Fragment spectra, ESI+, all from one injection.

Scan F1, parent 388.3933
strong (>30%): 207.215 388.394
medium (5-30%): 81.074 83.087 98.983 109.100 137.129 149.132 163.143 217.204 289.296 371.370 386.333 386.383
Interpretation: Ion formula probably C27H50N+. Much of the strong signal is not assigned to this ion. tR 11.9 min.

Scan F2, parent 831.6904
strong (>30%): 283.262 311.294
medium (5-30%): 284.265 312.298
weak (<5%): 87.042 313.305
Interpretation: Ion formula probably C48H95O10+. This ion alone may not settle the call. tR 11.9 min.
Assigned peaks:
283.262 C18H35O2+
311.294 C20H39O2+

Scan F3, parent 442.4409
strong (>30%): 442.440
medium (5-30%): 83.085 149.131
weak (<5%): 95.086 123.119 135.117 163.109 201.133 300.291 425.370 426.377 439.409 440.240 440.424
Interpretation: Ion formula probably C31H56N+. tR 11.9 min.

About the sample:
Organism: Homo sapiens
Acquired on: maXis
Treatment: diet with more than 30 types of plants
Method: maXis QTOF LC-MS
Data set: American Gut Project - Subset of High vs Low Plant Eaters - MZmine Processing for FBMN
